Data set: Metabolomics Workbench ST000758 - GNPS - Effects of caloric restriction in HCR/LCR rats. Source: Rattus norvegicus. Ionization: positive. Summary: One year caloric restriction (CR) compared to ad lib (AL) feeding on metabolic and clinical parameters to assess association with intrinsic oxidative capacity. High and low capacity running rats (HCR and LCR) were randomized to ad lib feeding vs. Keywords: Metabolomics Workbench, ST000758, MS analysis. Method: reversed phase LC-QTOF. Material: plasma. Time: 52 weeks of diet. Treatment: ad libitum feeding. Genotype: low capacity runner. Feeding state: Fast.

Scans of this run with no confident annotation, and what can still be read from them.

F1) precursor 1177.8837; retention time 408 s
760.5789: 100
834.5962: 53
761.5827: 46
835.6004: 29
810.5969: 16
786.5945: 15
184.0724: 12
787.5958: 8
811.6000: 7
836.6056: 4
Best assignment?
Best ion formula, uncertain: C76H118N2NaO6+. This ion alone may not settle the call. Confidence 0.61.
Peak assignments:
- 184.0724 C10H11NNaO+
- 786.5945 C56H77NNa+
- 810.5969 C51H81NNaO5+
- 834.5962 C53H81NNaO5+

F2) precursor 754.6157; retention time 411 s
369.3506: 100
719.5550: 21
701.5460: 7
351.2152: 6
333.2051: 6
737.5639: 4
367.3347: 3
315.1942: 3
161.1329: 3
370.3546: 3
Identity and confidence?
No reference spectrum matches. Candidate ion formulas, none certain: C44H84NO8+, score 0.34.

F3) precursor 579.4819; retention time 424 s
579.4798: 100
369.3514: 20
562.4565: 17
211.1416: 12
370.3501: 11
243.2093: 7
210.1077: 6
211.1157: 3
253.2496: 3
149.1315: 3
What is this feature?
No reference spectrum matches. No formula scored well. Neutral losses: NH3 to 562.4565.
